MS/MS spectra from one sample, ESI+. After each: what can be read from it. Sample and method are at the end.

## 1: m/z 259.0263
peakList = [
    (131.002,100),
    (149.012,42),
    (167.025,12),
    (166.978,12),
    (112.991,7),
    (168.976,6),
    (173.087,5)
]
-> Reads as metal adduct ion. Eluted at 452 s.

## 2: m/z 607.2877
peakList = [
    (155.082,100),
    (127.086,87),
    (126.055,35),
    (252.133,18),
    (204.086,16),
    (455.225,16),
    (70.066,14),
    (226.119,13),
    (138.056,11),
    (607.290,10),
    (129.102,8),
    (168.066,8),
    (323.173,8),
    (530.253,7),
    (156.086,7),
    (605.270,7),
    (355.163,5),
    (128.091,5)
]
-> Low-mass fragments fit 168.066 C8H10NO3+, 155.082 C7H11N2O2+, 138.056 C7H8NO2+, 129.102 C6H13N2O+, 70.066 C4H8N+. Eluted at 38 s.

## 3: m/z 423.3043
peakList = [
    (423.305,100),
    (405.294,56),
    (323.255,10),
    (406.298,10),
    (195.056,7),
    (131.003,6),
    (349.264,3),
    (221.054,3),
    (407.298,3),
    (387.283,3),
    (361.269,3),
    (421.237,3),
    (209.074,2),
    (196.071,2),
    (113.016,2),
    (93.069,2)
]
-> Precursor loses H2O to 405.294. Ranked ion formulas (unconfirmed): C24H43N2O2S+ (score 0.28, explains 47%). Eluted at 426 s.

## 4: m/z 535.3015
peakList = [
    (195.003,100,"C3H9NaO6P+"),
    (535.302,90,"C24H49NaO9P+ (precursor)"),
    (473.302,63,"C23H47NaO6P+ (CH2O3 lost)"),
    (341.307,55,"C21H41O3+ (C3H8NaO6P lost)"),
    (176.993,47,"C3H7NaO5P+"),
    (474.302,26),
    (104.107,18),
    (443.252,14),
    (184.072,12),
    (342.309,8),
    (269.035,7),
    (146.985,7,"C4H4O4P+"),
    (177.997,7),
    (461.264,7,"C21H43NaO7P+ (C3H6O2 lost)"),
    (381.300,6),
    (517.288,6),
    (475.312,6),
    (196.012,6)
]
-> Probably LPG 18:0, C24H49O9P, as [M+Na]+. Eluted at 454 s.

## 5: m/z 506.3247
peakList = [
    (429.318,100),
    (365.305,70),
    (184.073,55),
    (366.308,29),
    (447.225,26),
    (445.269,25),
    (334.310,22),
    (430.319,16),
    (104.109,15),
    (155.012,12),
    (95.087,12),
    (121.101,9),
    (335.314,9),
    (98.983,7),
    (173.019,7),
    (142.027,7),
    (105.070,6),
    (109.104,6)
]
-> The ion is C25H49NO7P+. Eluted at 414 s.

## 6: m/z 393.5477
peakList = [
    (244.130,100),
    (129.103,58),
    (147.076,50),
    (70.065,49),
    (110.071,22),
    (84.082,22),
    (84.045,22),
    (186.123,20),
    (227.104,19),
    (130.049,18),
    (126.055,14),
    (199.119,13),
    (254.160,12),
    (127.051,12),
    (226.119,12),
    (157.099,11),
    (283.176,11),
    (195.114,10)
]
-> Low-mass fragments fit 129.103 C6H13N2O+, 110.071 C5H8N3+, 84.082 C5H10N+, 84.045 C4H6NO+, 70.065 C4H8N+. Eluted at 141 s.

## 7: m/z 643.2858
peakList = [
    (643.285,100,"C29H49NaO12P+ (precursor)"),
    (283.019,53,"C6H13NaO9P+"),
    (463.223,52,"C23H37NaO6P+ (C6H12O6 lost)"),
    (265.009,22,"C6H11NaO8P+"),
    (481.234,18,"C23H39NaO7P+ (C6H10O5 lost)"),
    (361.274,12,"C23H37O3+"),
    (464.225,12),
    (176.993,11,"C3H7NaO5P+"),
    (401.267,10),
    (357.058,9),
    (203.053,6,"C6H12NaO6+"),
    (482.238,5),
    (284.023,5),
    (195.003,4,"C3H9NaO6P+"),
    (625.272,4),
    (362.278,3),
    (402.270,3),
    (120.966,3)
]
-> Tentatively the lipid LPI 20:4 (C29H49O12P, [M+Na]+). Eluted at 377 s.

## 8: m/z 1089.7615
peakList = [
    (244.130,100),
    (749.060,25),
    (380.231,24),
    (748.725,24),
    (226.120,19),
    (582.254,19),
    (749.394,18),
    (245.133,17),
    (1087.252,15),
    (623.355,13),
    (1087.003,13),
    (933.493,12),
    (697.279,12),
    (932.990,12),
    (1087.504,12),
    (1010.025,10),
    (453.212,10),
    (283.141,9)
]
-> Not annotated. Eluted at 212 s.

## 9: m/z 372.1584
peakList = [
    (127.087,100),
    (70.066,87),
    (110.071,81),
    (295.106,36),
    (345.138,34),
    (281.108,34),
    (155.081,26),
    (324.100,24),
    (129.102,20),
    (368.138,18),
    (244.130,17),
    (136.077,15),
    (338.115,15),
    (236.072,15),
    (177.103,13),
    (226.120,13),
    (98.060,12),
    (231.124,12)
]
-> Low-mass fragments fit 136.077 C8H10NO+, 127.087 C6H11N2O+, 110.071 C5H8N3+, 70.066 C4H8N+. Eluted at 140 s.

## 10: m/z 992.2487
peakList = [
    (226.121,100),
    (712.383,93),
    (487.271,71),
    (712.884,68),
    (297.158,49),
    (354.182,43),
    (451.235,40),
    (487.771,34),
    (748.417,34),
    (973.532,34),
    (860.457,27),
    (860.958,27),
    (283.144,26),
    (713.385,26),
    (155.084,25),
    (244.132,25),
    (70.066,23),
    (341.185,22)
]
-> Low-mass fragments fit 70.066 C4H8N+. Eluted at 191 s.

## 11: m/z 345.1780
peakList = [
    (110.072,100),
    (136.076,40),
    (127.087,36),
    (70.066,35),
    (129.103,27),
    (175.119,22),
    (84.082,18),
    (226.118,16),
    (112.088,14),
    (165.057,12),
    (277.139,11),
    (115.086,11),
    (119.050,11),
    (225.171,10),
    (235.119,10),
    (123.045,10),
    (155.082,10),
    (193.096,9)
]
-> Low-mass fragments fit 155.082 C7H11N2O2+, 136.076 C8H10NO+, 129.103 C6H13N2O+, 127.087 C6H11N2O+, 115.086 C5H11N2O+, 110.072 C5H8N3+, 84.082 C5H10N+, 70.066 C4H8N+. Eluted at 29 s.

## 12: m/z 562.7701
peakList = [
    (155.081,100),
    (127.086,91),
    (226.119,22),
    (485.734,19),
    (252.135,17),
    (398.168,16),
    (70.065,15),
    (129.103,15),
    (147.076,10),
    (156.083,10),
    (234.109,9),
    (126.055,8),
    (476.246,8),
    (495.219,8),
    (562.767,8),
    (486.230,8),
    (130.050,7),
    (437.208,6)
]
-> Low-mass fragments fit 147.076 C5H11N2O3+, 130.050 C5H8NO3+, 129.103 C6H13N2O+, 70.065 C4H8N+. Eluted at 36 s.

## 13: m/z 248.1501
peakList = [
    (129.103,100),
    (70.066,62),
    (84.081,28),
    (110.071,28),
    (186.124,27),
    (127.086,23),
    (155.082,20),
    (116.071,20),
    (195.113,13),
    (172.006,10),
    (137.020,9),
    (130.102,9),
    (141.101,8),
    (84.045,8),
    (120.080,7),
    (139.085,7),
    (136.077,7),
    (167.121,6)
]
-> Low-mass fragments fit 129.103 C6H13N2O+, 116.071 C5H10NO2+, 110.071 C5H8N3+, 84.081 C5H10N+, 70.066 C4H8N+. Eluted at 47 s.

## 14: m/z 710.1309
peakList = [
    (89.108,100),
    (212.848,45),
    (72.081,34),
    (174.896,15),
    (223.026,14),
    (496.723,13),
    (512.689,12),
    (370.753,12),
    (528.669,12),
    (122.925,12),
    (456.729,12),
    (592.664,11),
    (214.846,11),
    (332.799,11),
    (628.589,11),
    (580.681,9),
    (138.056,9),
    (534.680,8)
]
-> Low-mass fragments fit 89.108 C4H13N2+, 72.081 C4H10N+. Eluted at 13 s.

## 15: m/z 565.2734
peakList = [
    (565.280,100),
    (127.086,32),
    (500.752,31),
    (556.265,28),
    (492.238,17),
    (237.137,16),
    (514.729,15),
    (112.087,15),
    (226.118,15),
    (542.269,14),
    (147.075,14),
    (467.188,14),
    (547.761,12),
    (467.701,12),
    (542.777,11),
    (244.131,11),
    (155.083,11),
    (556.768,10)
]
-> Low-mass fragments fit 112.087 C5H10N3+. Eluted at 125 s.

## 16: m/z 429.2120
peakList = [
    (429.211,100,"C20H30N4NaO5+ (precursor)"),
    (181.073,71,"C7H9N4O2+"),
    (110.071,60,"C5H8N3+"),
    (332.156,47),
    (235.108,17,"C12H15N2O3+ (C8H15N2NaO2 lost)"),
    (244.129,17),
    (138.053,15,"C5H9NNaO2+"),
    (333.159,15),
    (231.125,15,"C12H15N4O+ (C8H15NaO4 lost)"),
    (83.061,10,"C4H7N2+"),
    (129.102,9,"C6H13N2O+"),
    (225.096,8,"C7H14N4NaO3+"),
    (267.110,8),
    (182.077,8),
    (136.077,7),
    (70.066,7,"C4H8N+"),
    (93.042,7,"C3H6N2Na+"),
    (255.044,7)
]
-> Ion C20H30N4NaO5+, likely [M+Na]+ of C20H30N4O5; structure open. A better scan would help confirm this. Eluted at 86 s.
Chance of each structure for C20H30N4O5 [M+Na]+: 0.18 O=C(O)C1CCCN1C(=O)C1CCCN1C(=O)C1CCCN1C(=O)C1CCCN1 (in silico); 0.09 O=C(OC(=O)C1CCCN1C(=O)C1CCCN1)C1CCCN1C(=O)C1CCCN1; 0.73 other

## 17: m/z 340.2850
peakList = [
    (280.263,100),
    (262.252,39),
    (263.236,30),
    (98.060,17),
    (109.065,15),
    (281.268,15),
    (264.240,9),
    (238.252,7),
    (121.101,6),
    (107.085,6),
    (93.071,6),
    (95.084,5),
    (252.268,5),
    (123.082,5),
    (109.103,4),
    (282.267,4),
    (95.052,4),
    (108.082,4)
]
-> Low-mass fragments fit 121.101 C9H13+, 107.085 C8H11+. Eluted at 370 s.

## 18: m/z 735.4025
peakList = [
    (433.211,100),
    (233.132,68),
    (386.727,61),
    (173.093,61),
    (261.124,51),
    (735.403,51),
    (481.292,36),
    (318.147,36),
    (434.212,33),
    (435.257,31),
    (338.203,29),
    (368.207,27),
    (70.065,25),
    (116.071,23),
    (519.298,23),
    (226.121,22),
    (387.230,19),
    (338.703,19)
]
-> Low-mass fragments fit 116.071 C5H10NO2+, 70.065 C4H8N+. Eluted at 207 s.

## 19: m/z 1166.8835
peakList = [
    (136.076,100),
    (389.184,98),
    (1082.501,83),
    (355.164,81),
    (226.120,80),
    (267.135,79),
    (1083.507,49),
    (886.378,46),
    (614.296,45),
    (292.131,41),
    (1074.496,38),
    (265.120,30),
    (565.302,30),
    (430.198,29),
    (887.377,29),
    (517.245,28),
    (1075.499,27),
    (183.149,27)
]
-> Low-mass fragments fit 136.076 C8H10NO+. Eluted at 258 s.

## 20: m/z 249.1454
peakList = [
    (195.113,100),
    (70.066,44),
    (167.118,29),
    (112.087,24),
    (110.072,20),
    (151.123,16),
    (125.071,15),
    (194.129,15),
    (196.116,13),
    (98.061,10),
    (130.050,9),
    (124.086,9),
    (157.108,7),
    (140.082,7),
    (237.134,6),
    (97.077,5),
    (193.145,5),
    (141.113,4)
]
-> Precursor loses 3 H2O to 195.113. Low-mass fragments fit 140.082 C6H10N3O+, 130.050 C5H8NO3+, 112.087 C5H10N3+, 110.072 C5H8N3+, 98.061 C5H8NO+, 97.077 C5H9N2+, 70.066 C4H8N+. Ranked ion formulas (unconfirmed): C10H21N2O5+ (score 0.09, explains 57%). Eluted at 23 s.

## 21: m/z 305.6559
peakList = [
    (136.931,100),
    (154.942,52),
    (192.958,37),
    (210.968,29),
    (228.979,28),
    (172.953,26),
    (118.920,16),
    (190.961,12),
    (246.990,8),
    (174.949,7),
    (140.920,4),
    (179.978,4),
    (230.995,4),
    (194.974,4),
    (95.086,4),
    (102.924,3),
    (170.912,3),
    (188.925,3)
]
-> Reads as inorganic or metal-containing ion. Eluted at 403 s.

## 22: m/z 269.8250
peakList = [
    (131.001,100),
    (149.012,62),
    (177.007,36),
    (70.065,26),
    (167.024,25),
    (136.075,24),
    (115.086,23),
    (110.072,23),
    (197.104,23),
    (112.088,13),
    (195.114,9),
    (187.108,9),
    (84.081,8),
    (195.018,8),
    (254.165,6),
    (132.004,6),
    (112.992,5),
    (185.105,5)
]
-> Not annotated. Eluted at 66 s.

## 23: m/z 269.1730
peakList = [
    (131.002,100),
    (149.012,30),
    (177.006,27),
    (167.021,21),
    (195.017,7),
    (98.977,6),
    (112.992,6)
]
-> Ion formula probably C13H26NaO4+. Much of the strong signal is not assigned to this ion. Eluted at 345 s.

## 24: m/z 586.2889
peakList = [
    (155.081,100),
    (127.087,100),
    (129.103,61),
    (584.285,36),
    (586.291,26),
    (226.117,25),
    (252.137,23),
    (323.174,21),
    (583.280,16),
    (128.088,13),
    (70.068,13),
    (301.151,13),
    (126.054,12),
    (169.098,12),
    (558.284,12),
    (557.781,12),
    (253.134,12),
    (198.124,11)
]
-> Low-mass fragments fit 129.103 C6H13N2O+, 127.087 C6H11N2O+. Eluted at 50 s.

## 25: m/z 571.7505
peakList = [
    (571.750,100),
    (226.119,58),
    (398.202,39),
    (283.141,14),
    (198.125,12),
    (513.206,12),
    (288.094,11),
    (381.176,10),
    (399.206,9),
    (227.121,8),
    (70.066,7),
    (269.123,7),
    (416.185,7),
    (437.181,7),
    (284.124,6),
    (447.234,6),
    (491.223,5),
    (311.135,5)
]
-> No annotation. Eluted at 71 s.

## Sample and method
Source: Homo sapiens
MS platform: maXis
Material: saliva
Time: time point 5
Extract: methanol
Project: SEED - Saliva Metabolomics
